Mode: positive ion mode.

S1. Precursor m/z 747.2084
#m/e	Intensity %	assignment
110.0604	4	C6H8NO+
123.0442	3
138.0550	4	C7H8NO2+
166.0500	89	C8H8NO3+
167.0534	8
178.0499	6	C9H8NO3+
194.0449	100	C9H8NO4+
195.0483	10
212.0554	35	C9H10NO5+
213.0588	4
Which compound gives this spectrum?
Best ion formula, uncertain: C30H39N2O20+. Class: Organooxygen compounds. RT = 1.7 min.
Chance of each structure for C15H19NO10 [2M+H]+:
- 0.30 DIMBOA + O-Hex, COc1ccc2c(c1)OC(OC1OC(CO)C(O)C(O)C1O)C(=O)N2O
- 0.70 other

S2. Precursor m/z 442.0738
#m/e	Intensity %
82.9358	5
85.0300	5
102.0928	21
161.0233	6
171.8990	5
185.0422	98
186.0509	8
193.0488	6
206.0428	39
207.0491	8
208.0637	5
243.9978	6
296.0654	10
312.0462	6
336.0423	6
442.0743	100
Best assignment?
Best ion formula, uncertain: C16H21KNO11+. This ion alone may not settle the call. RT = 1.7 min

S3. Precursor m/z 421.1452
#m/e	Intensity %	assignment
137.0472	6
153.0544	6	C8H9O3+
181.0369	14	C8H7NO4+•
196.0604	63	C9H10NO4+
197.0638	7
224.0553	100	C10H10NO5+ (loss of C6H15NO6)
225.0590	15
242.0658	17	C10H12NO6+ (loss of C6H13NO5)
Identity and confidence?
[M+NH4]+ of C16H21NO11; probably COc1ccc2c(c1OC)OC(OC1OC(CO)C(O)C(O)C1O)C(=O)N2O or a near isomer. Class: Organooxygen compounds. RT = 1.8 min.
Chance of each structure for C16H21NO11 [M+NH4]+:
- 0.72 COc1ccc2c(c1OC)OC(OC1OC(CO)C(O)C(O)C1O)C(=O)N2O
- 0.28 other

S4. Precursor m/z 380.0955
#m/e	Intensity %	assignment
185.0421	7	C6H10NaO5+ (loss of C9H9NO4)
200.0346	2	C11H6NO3+ (loss of C4H13NaO6)
216.0920	2
218.0423	17	C9H9NNaO4+ (loss of C6H10O5)
219.0488	2	C6H12NaO7+ (loss of C9H7NO2)
380.0950	100	C15H19NNaO9+ (precursor)
What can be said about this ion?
[M+Na]+ of C15H19NO9; probably HMBOA + O-Hex, COc1ccc2c(c1)OC(OC1OC(CO)C(O)C(O)C1O)C(=O)N2 or a near isomer. RT = 1.6 min.
Chance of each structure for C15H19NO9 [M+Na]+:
- 0.70 HMBOA + O-Hex, COc1ccc2c(c1)OC(OC1OC(CO)C(O)C(O)C1O)C(=O)N2
- 0.08 cyclo-dopa 5-O-glucoside, O=C(O)C1Cc2cc(OC3OC(CO)C(O)C(O)C3O)c(O)cc2N1
- 0.03 O=C1Nc2ccc(CO)cc2OC1OC1OC(CO)C(O)C(O)C1O
- 0.19 other

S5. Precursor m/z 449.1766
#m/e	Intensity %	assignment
138.0566	5
153.0548	7	C8H9O3+
155.0702	22	C8H11O3+
166.0497	8	C8H8NO3+
173.0835	5
181.0396	12
196.0604	57	C9H10NO4+
197.0639	7
209.0843	7
224.0350	5
224.0553	100	C10H10NO5+
225.0624	15
242.0655	24
243.0710	3
433.2065	20
What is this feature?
Likely formula C18H25NO11 ([M+NH4]+, ion C18H29N2O11+). RT = 1.8 min

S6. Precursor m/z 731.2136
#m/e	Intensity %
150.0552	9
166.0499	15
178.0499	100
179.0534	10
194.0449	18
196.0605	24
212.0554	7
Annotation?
No annotation. RT = 1.7 min

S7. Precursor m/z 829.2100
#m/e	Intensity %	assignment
185.0421	61	C6H10NaO5+
186.0488	4
191.0553	13	C7H11O6+
203.0527	14	C6H12NaO6+
218.0456	3
231.0476	33
246.0416	3
426.1006	100
427.1038	21
Annotation?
Best ion formula, uncertain: C32H42N2NaO22+. Class: Organooxygen compounds. RT = 1.6 min

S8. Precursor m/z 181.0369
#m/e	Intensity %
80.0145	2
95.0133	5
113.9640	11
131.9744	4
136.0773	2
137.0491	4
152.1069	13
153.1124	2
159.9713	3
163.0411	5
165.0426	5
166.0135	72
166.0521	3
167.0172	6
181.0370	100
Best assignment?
Probably not a sample metabolite as such: calcium adduct ion, CaC2H11N3O4+. RT = 1.7 min

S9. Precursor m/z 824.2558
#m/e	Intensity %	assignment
153.0543	4	C8H9O3+
181.0370	10
196.0605	58	C9H10NO4+
197.0639	7
224.0554	100	C10H10NO5+
225.0591	13
242.0658	53	C10H12NO6+
243.0692	6
Best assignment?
Likely formula C16H21NO11 ([2M+NH4]+, ion C32H46N3O22+). This ion alone may not settle the call. RT = 1.8 min

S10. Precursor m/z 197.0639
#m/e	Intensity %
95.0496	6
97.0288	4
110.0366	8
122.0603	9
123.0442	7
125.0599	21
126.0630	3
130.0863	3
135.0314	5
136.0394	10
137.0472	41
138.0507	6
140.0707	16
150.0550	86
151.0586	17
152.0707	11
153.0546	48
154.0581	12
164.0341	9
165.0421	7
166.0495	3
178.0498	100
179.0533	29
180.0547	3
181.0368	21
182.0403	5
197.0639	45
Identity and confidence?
Likely formula C9H9NO4 ([M+H]+, ion C9H10NO4+). The selected precursor is its M+1 isotope peak. RT = 1.6 min

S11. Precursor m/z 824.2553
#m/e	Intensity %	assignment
137.0472	3
153.0543	4
181.0369	10
196.0605	57	C9H10NO4+
197.0639	6
224.0553	100	C10H10NO5+
225.0590	13
242.0658	54	C10H12NO6+
243.0691	7
What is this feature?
Likely formula C16H21NO11 ([2M+NH4]+, ion C32H46N3O22+). This ion alone may not settle the call. RT = 1.7 min

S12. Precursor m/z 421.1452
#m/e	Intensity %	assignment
137.0472	6
153.0543	6	C8H9O3+
181.0369	14	C8H7NO4+•
196.0604	66	C9H10NO4+
197.0638	8
224.0552	100	C10H10NO5+ (loss of C6H15NO6)
225.0589	15
242.0657	17	C10H12NO6+ (loss of C6H13NO5)
Which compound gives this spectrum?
[M+NH4]+ of C16H21NO11; probably COc1ccc2c(c1OC)OC(OC1OC(CO)C(O)C(O)C1O)C(=O)N2O or a near isomer. Class: Organooxygen compounds. RT = 1.7 min.
Chance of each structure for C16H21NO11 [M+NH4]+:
- 0.72 COc1ccc2c(c1OC)OC(OC1OC(CO)C(O)C(O)C1O)C(=O)N2O
- 0.28 other

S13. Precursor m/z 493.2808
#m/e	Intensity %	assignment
84.0814	4	C5H10N+
98.0969	12	C6H12N+
100.0761	7	C5H10NO+
112.1124	7	C7H14N+
119.0494	11	C8H7O+
120.0575	7	C8H8O+•
129.1388	6	C7H17N2+
155.1179	24	C8H15N2O+
156.1215	3
169.1334	2	C9H17N2O+
212.1758	5	C11H22N3O+
214.1913	6	C11H24N3O+
229.2021	13	C11H25N4O+
251.0701	16
252.0737	3
253.0860	3	C16H13O3+
265.0858	39
266.0891	9
269.0807	2
322.1437	6
348.1596	2	C22H22NO3+ (loss of C6H15N3O)
419.1964	4	C25H27N2O4+ (loss of C3H10N2)
450.2385	6	C26H32N3O4+ (loss of C2H5N)
464.2542	8	C27H34N3O4+ (loss of CH3N)
465.2572	3
476.2541	5	C28H34N3O4+ (loss of NH3)
477.2581	2
493.2809	100	C28H37N4O4+ (precursor)
Identity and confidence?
[M+H]+ of C28H36N4O4; a weak lead is O=C1C2c3cc(ccc3OC2c2ccc(O)cc2)C2CC(O)=NCCCN1CCCCNCCCN2 or something close to it. Class: 2-arylbenzofuran flavonoids. RT = 1.7 min.
Chance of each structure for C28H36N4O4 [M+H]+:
- 0.35 O=C1C2c3cc(ccc3OC2c2ccc(O)cc2)C2CC(O)=NCCCN1CCCCNCCCN2
- 0.12 O=C1CC2NCCCNCCCCN(CCCN1)C(=O)C=Cc1ccc(O)c(c1)Oc1ccc2cc1
- 0.11 O=C1CC2NCCCNCCCCN(CCCN1)C(=O)C1c3c(cccc32)OC1c1ccc(O)cc1
- 0.06 O=C1CC2NCCCCNCCCN(CCCN1)C(=O)C1c3cc2ccc3OC1c1ccc(O)cc1
- 0.36 other

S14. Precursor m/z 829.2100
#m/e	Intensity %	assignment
185.0422	55	C6H10NaO5+
186.0458	4
191.0553	12	C7H11O6+
203.0527	12	C6H12NaO6+
231.0475	32
426.1007	100	C16H21NNaO11+
427.1039	19
Which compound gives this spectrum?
Best ion formula, uncertain: C32H42N2NaO22+. Class: Organooxygen compounds. RT = 1.7 min

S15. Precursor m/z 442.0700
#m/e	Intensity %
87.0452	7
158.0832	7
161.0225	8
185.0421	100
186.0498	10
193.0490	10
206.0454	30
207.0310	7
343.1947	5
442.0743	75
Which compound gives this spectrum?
Formula candidates: C20H16N3O7S+ (78% of fragment height). RT = 1.8 min

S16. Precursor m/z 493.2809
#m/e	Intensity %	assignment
84.0813	4	C5H10N+
98.0969	11	C6H12N+
100.0761	7	C5H10NO+
112.1124	7	C7H14N+
113.0713	2	C5H9N2O+
119.0494	10	C8H7O+
120.0575	7	C8H8O+•
129.1387	5	C7H17N2+
155.1178	23	C8H15N2O+
156.1218	2
169.1335	2	C9H17N2O+
212.1757	5	C11H22N3O+
214.1913	6	C11H24N3O+
229.2021	12	C11H25N4O+
251.0700	16
252.0734	3
253.0858	3	C16H13O3+
265.0857	36
266.0891	8
269.0804	2
322.1434	5
419.1964	4	C25H27N2O4+ (loss of C3H10N2)
450.2384	5	C26H32N3O4+ (loss of C2H5N)
451.2417	2
464.2543	8	C27H34N3O4+ (loss of CH3N)
465.2577	3
476.2542	4	C28H34N3O4+ (loss of NH3)
493.2808	100	C28H37N4O4+ (precursor)
Which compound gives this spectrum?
[M+H]+ of C28H36N4O4; a weak lead is O=C1C2c3cc(ccc3OC2c2ccc(O)cc2)C2CC(O)=NCCCN1CCCCNCCCN2 or something close to it. Class: 2-arylbenzofuran flavonoids. RT = 1.8 min.
Chance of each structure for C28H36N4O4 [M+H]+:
- 0.35 O=C1C2c3cc(ccc3OC2c2ccc(O)cc2)C2CC(O)=NCCCN1CCCCNCCCN2
- 0.12 O=C1CC2NCCCNCCCCN(CCCN1)C(=O)C=Cc1ccc(O)c(c1)Oc1ccc2cc1
- 0.11 O=C1CC2NCCCNCCCCN(CCCN1)C(=O)C1c3c(cccc32)OC1c1ccc(O)cc1
- 0.06 O=C1CC2NCCCCNCCCN(CCCN1)C(=O)C1c3cc2ccc3OC1c1ccc(O)cc1
- 0.36 other

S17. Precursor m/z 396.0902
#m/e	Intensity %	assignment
169.0468	3
185.0421	100	C6H10NaO5+
186.0457	9
203.0526	18	C6H12NaO6+ (loss of C9H7NO4)
216.0267	3
231.0475	42	C7H12NaO7+ (loss of C8H7NO3)
232.0503	4
379.0875	5
396.0903	17	C15H19NNaO10+ (precursor)
Annotation?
[M+Na]+ of C15H19NO10; probably DIMBOA + O-Hex, COc1ccc2c(c1)OC(OC1OC(CO)C(O)C(O)C1O)C(=O)N2O or a near isomer. RT = 1.7 min.
Chance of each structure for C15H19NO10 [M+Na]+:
- 0.86 DIMBOA + O-Hex, COc1ccc2c(c1)OC(OC1OC(CO)C(O)C(O)C1O)C(=O)N2O
- 0.14 other

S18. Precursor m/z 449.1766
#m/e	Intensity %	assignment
137.0481	3
153.0566	4
155.0702	19	C8H11O3+
181.0368	9
196.0605	60	C9H10NO4+
197.0668	7
209.0836	4
224.0347	5
224.0553	100	C10H10NO5+
225.0592	12
242.0658	24	C10H12NO6+
243.0719	4
433.2062	14
Best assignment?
Likely formula C18H25NO11 ([M+NH4]+, ion C18H29N2O11+). RT = 1.7 min

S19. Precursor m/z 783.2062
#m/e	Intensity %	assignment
166.0520	4
185.0421	30	C6H10NaO5+
191.0580	4	C11H8N2Na+
203.0557	6	C8H11O6+
218.0424	9	C9H9NNaO4+
231.0475	16
248.0530	9	C10H11NNaO5+
294.0338	4
380.0950	100	C15H19NNaO9+
381.0981	20
410.1056	58
411.1212	9
426.0999	37	C25H16NO6+
427.1040	7
Which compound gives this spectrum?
Best ion formula, uncertain: C31H40N2NaO20+. This ion alone may not settle the call. RT = 1.6 min

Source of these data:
Sample origin: Zea mays
Mass spectrometer: Q-Exactive
Health: infected
Method: Q-Exactive LC-MS/MS
Title: 3D-Maize I
Keywords: Maize, Metabolomics, LC-MS/MS
MassIVE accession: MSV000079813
